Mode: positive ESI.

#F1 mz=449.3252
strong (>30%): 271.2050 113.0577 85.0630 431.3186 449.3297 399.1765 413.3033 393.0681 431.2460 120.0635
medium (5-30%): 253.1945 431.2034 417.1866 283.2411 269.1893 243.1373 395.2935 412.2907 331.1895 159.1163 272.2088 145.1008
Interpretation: Precursor loses 2 H2O to 413.3033, 3 H2O to 395.2935. Fragments with one fitting formula: 159.1163 C12H15+, 145.1008 C11H13+. RT = 5.2 min

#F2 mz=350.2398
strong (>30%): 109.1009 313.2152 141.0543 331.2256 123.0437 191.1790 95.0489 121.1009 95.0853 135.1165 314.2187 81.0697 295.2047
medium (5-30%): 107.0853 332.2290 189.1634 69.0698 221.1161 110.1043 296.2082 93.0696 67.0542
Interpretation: Likely formula C21H32O4 ([M+H]+, ion C21H33O4+). The selected precursor is its M+1 isotope peak. Confidence 0.76. RT = 5.3 min

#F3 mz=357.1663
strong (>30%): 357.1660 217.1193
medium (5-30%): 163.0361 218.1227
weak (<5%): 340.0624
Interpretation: Likely formula C19H26O5 ([M+Na]+, ion C19H26NaO5+). Confidence 0.89. RT = 5.2 min.
Assigned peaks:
  m/z 163.0361 C7H8NaO3+ (loss of C12H18O2)
  m/z 217.1193 C12H18NaO2+ (loss of C7H8O3)
  m/z 357.1660 precursor

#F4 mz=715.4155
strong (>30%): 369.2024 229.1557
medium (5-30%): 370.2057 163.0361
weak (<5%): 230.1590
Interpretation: Tentative composition C42H60NaO8+. Confidence 0.69. RT = 5.4 min.
Assigned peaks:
  m/z 163.0361 C7H8NaO3+
  m/z 229.1557 C14H22NaO+
  m/z 369.2024 C21H30NaO4+

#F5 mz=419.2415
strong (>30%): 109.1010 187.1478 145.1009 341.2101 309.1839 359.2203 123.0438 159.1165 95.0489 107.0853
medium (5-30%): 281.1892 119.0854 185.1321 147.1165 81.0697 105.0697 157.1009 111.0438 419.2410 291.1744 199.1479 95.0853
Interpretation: Tentative composition C24H35O6+. Confidence 0.63. RT = 5.5 min.
Assigned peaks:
  m/z 81.0697 C6H9+
  m/z 95.0489 C6H7O+
  m/z 95.0853 C7H11+
  m/z 105.0697 C8H9+
  m/z 107.0853 C8H11+
  m/z 109.1010 C8H13+
  m/z 111.0438 C6H7O2+
  m/z 119.0854 C9H11+
  m/z 123.0438 C7H7O2+
  m/z 145.1009 C11H13+
  m/z 147.1165 C11H15+
  m/z 157.1009 C12H13+
  m/z 159.1165 C12H15+
  m/z 185.1321 C14H17+
  m/z 187.1478 C14H19+
  m/z 199.1479 C15H19+
  m/z 281.1892 C20H25O+ (loss of C4H10O5)
  m/z 291.1744 C21H23O+ (loss of C3H12O5)
  m/z 309.1839 C21H25O2+ (loss of C3H10O4)
  m/z 341.2101 C22H29O3+ (loss of C2H6O3)
  m/z 359.2203 C22H31O4+ (loss of C2H4O2)
  m/z 419.2410 precursor

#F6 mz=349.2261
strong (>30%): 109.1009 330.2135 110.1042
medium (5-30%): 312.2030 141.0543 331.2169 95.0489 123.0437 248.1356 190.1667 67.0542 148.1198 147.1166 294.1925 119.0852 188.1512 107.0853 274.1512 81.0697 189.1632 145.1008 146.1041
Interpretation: Fragments with one fitting formula: 147.1166 C11H15+, 145.1008 C11H13+, 141.0543 C7H9O3+, 123.0437 C7H7O2+, 119.0852 C9H11+, 109.1009 C8H13+, 107.0853 C8H11+, 95.0489 C6H7O+, 81.0697 C6H9+, 67.0542 C5H7+. RT = 5.4 min

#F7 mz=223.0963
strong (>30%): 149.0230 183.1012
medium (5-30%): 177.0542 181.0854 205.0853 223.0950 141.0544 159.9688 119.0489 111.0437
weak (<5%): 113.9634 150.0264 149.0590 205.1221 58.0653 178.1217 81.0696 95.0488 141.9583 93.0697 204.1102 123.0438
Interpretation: Tentatively Diethyl phthalate, CCOC(=O)c1ccccc1C(=O)OCC (C12H14O4, [M+H]+). Confidence 0.65. RT = 5.2 min.
Assigned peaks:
  m/z 111.0437 C6H7O2+ (loss of C6H8O2)
  m/z 119.0489 C8H7O+ (loss of C4H8O3)
  m/z 141.0544 C7H9O3+ (loss of C5H6O)
  m/z 149.0230 C8H5O3+ (loss of C4H10O)
  m/z 149.0590 C9H9O2+ (loss of C3H6O2)
  m/z 177.0542 C10H9O3+ (loss of C2H6O)
  m/z 181.0854 C10H13O3+ (loss of C2H2O)
  m/z 205.0853 C12H13O3+ (loss of H2O)
  m/z 223.0950 precursor
Candidates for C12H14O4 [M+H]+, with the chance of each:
  Diethyl phthalate, CCOC(=O)c1ccccc1C(=O)OCC, p=65%
  other, p=35%

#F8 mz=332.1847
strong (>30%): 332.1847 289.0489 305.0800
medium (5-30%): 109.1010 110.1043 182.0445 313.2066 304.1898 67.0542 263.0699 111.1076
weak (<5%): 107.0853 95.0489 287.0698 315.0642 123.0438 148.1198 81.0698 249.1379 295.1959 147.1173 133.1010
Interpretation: The ion is C19H26NO4+. A better scan would help confirm this. Much of the strong signal is not assigned to this ion. RT = 5.4 min

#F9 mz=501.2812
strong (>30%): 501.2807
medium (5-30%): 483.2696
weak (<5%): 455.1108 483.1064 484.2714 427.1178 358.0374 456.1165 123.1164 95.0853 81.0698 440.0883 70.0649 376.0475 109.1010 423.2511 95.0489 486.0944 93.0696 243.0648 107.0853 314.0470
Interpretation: Fragments with one fitting formula: 123.1164 C9H15+, 109.1010 C8H13+, 107.0853 C8H11+, 95.0853 C7H11+, 95.0489 C6H7O+, 93.0696 C7H9+, 81.0698 C6H9+, 70.0649 C4H8N+. RT = 5.2 min

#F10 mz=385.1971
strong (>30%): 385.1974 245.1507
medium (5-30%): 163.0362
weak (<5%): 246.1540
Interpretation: Likely formula C21H30O5 ([M+Na]+, ion C21H30NaO5+). Confidence 0.72. RT = 5.4 min.
Assigned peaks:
  m/z 163.0362 C7H8NaO3+
  m/z 245.1507 C14H22NaO2+ (loss of C7H8O3)
  m/z 385.1974 precursor
Candidates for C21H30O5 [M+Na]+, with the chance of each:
  Talarolutin A, CC1CC(=O)C2=C(O1)OC1(C)CCC3C(C)(C)C(O)CC(=O)C3(C)C1C2, p=6%
  CC1CC(=O)C2=C(O1)OC1(C)CCC3(O)C(C)(C)CCC(=O)C3(C)C1C2, p=4%
  other, p=90%

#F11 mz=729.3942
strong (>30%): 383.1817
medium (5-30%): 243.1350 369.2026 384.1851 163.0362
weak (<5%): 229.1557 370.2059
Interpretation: Tentative composition C42H58NaO9+. This ion alone may not settle the call. Confidence 0.77. RT = 5.4 min.
Assigned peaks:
  m/z 163.0362 C7H8NaO3+
  m/z 243.1350 C14H20NaO2+
  m/z 369.2026 C21H30NaO4+
  m/z 383.1817 C21H28NaO5+

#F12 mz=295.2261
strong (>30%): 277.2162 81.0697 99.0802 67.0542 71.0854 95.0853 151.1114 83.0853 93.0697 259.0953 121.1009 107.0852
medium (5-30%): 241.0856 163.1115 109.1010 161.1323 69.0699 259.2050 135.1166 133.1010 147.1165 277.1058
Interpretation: Precursor loses H2O to 277.2162, 2 H2O to 259.2050. Fragments with one fitting formula: 163.1115 C11H15O+, 161.1323 C12H17+, 151.1114 C10H15O+, 147.1165 C11H15+, 135.1166 C10H15+, 133.1010 C10H13+, 109.1010 C8H13+, 107.0852 C8H11+, 99.0802 C6H11O+, 95.0853 C7H11+, 93.0697 C7H9+, 83.0853 C6H11+, 81.0697 C6H9+, 71.0854 C5H11+, 69.0699 C5H9+, 67.0542 C5H7+. RT = 5.2 min

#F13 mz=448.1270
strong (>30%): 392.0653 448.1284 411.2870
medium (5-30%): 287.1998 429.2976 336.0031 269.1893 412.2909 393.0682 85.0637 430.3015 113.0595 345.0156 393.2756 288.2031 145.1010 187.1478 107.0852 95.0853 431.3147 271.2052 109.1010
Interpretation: Precursor loses C4H8 to 392.0653. Fragments with one fitting formula: 145.1010 C11H13+, 113.0595 C6H9O2+, 109.1010 C8H13+, 107.0852 C8H11+, 95.0853 C7H11+. RT = 5.2 min

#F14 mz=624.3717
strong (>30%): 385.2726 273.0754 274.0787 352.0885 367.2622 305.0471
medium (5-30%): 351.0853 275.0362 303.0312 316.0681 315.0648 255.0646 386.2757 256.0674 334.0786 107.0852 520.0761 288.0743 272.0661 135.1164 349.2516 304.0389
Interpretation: Fragments with one fitting formula: 135.1164 C10H15+, 107.0852 C8H11+. RT = 5.3 min

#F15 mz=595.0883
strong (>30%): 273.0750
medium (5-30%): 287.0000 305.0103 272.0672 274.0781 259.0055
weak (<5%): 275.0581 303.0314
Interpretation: Tentative composition C29H23O12S+. Confidence 0.60. RT = 5.2 min.
Assigned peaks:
  m/z 259.0055 C13H7O4S+
  m/z 273.0750 C15H13O5+
  m/z 305.0103 C14H9O6S+

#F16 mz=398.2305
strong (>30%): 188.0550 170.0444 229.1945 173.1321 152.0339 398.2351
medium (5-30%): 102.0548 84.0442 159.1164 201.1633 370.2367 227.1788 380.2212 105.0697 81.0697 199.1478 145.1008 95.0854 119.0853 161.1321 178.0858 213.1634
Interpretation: Likely formula C24H31NO4 ([M+H]+, ion C24H32NO4+). Class: Pyrrolines. Confidence 0.92. RT = 5.4 min.
Assigned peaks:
  m/z 81.0697 C6H9+
  m/z 84.0442 C4H6NO+
  m/z 95.0854 C7H11+
  m/z 102.0548 C4H8NO2+
  m/z 105.0697 C8H9+
  m/z 119.0853 C9H11+
  m/z 145.1008 C11H13+
  m/z 152.0339 C7H6NO3+
  m/z 159.1164 C12H15+
  m/z 161.1321 C12H17+
  m/z 170.0444 C7H8NO4+
  m/z 173.1321 C13H17+
  m/z 178.0858 C10H12NO2+
  m/z 199.1478 C15H19+ (loss of C9H13NO4)
  m/z 201.1633 C15H21+ (loss of C9H11NO4)
  m/z 213.1634 C16H21+ (loss of C8H11NO4)
  m/z 227.1788 C17H23+ (loss of C7H9NO4)
  m/z 229.1945 C17H25+ (loss of C7H7NO4)
  m/z 370.2367 C23H32NO3+ (loss of CO)
  m/z 380.2212 C24H30NO3+ (loss of H2O)
  m/z 398.2351 precursor
Candidates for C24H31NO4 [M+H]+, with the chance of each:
  Altercrasin E, CC=CC1C=C2C=CC3CC(C)CCC3C2(C)C(=O)C12C(=O)NC(C(C)O)C2=O, p=15%
  CC=CC=CC1C=CC2CC(C)C=CC2C1(C)C(O)=C1C(=O)NC(C(C)O)C1=O (in silico), p=10%
  other, p=75%

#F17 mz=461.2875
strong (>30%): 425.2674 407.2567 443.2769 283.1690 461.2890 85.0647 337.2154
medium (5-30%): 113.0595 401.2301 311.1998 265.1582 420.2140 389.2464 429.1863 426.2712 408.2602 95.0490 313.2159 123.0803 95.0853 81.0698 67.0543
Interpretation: Likely formula C27H40O6 ([M+H]+, ion C27H41O6+). Confidence 0.75. RT = 5.4 min.
Assigned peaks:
  m/z 67.0543 C5H7+
  m/z 81.0698 C6H9+
  m/z 85.0647 C5H9O+
  m/z 95.0490 C6H7O+
  m/z 95.0853 C7H11+
  m/z 113.0595 C6H9O2+
  m/z 123.0803 C8H11O+
  m/z 283.1690 C19H23O2+ (loss of C8H18O4)
  m/z 311.1998 C21H27O2+ (loss of C6H14O4)
  m/z 313.2159 C21H29O2+ (loss of C6H12O4)
  m/z 389.2464 C27H33O2+ (loss of H8O4)
  m/z 401.2301 C24H33O5+ (loss of C3H8O)
  m/z 407.2567 C27H35O3+ (loss of 3 H2O)
  m/z 425.2674 C27H37O4+ (loss of 2 H2O)
  m/z 443.2769 C27H39O5+ (loss of H2O)
  m/z 461.2890 precursor

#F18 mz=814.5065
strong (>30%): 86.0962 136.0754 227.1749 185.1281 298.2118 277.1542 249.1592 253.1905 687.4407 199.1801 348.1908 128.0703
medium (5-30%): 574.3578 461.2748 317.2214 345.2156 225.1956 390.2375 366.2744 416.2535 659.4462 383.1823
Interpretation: Fragments with one fitting formula: 136.0754 C8H10NO+, 128.0703 C6H10NO2+, 86.0962 C5H12N+. RT = 5.3 min

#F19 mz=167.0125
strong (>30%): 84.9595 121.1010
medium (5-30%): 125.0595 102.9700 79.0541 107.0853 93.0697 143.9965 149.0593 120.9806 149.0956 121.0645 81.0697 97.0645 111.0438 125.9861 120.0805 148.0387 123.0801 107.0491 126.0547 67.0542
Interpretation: Reads as inorganic or metal-containing ion. A better scan would help confirm this. Confidence 0.78. RT = 5.3 min

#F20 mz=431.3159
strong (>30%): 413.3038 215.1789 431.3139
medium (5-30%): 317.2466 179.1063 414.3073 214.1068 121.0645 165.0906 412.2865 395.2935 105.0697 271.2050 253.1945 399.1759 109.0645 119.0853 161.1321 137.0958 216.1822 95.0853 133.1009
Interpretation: Likely formula C27H42O4 ([M+H]+, ion C27H43O4+). Confidence 0.74. RT = 5.2 min.
Assigned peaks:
  m/z 95.0853 C7H11+
  m/z 105.0697 C8H9+
  m/z 109.0645 C7H9O+
  m/z 119.0853 C9H11+
  m/z 121.0645 C8H9O+
  m/z 133.1009 C10H13+
  m/z 137.0958 C9H13O+
  m/z 161.1321 C12H17+
  m/z 165.0906 C10H13O2+
  m/z 179.1063 C11H15O2+
  m/z 215.1789 C16H23+
  m/z 253.1945 C19H25+ (loss of C8H18O4)
  m/z 271.2050 C19H27O+ (loss of C8H16O3)
  m/z 317.2466 C21H33O2+ (loss of C6H10O2)
  m/z 395.2935 C27H39O2+ (loss of 2 H2O)
  m/z 413.3038 C27H41O3+ (loss of H2O)
  m/z 431.3139 precursor
Candidates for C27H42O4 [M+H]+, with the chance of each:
  Hecogenin, CC1CCC2(OC1)OC1CC3C4CCC5CC(O)CCC5(C)C4CC(=O)C3(C)C1C2C, p=8%
  CC1CCC2(OC1)OC1CC3C4CCC5CCCCC5(C)C4CC(=O)C3(C)C1C2CO, p=5%
  CC1CCC2(OC1)OC1C(=O)C3C4CCC5CCCCC5(C)C4CCC3(C)C1C2CO, p=5%
  CC1CCC2(OC1)OC1CC3C4CCC5CC(O)CCC5(C)C4C(=O)CC3(C)C1C2C, p=5%
  CC1CCC2(OC1)OC1CC3C4CCC5CCCCC5(C)C4C(=O)CC3(C)C1C2CO, p=4%
  other, p=73%

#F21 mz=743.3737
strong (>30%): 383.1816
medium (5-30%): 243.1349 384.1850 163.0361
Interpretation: Tentative composition C42H56NaO10+. Class: Naphthopyrans. Confidence 0.87. RT = 5.3 min.
Assigned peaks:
  m/z 163.0361 C7H8NaO3+
  m/z 243.1349 C14H20NaO2+
  m/z 383.1816 C21H28NaO5+

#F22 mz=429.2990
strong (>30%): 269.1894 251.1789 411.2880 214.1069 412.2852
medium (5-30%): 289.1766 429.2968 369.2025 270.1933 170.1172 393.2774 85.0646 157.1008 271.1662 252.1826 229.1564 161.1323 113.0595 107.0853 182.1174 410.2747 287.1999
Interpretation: Likely formula C27H40O4 ([M+H]+, ion C27H41O4+). A better scan would help confirm this. Confidence 0.92. RT = 5.4 min.
Assigned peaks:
  m/z 85.0646 C5H9O+
  m/z 107.0853 C8H11+
  m/z 113.0595 C6H9O2+
  m/z 157.1008 C12H13+
  m/z 161.1323 C12H17+
  m/z 251.1789 C19H23+ (loss of C8H18O4)
  m/z 269.1894 C19H25O+ (loss of C8H16O3)
  m/z 287.1999 C19H27O2+ (loss of C8H14O2)
  m/z 393.2774 C27H37O2+ (loss of 2 H2O)
  m/z 411.2880 C27H39O3+ (loss of H2O)
  m/z 429.2968 precursor
Candidates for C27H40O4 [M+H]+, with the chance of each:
  CC1C2C(CC3C4CCC5=CC(=O)CCC5(C)C4CCC32C)OC12CCC(C)(CO)O2 (in silico), p=5%
  CC1C2C(CC3C4CC=C5CC(=O)CCC5(C)C4CCC32C)OC12CCC(C)(O)CO2, p=4%
  CC(CCC1OC2CC3C4CCC5=CC(=O)CCC5(C)C4CCC3(C)C2C1C)C(=O)O, p=3%
  other, p=88%

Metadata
Species: Alternaria
Mass spectrometer: Q Exactive
Material: fungal culture extract
Method: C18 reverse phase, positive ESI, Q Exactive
Time: 3 weeks
Extract: ethyl acetate
Study: Chemical and Genetic Fungal Diversity
Tags: LCMS, ALTERNARIA
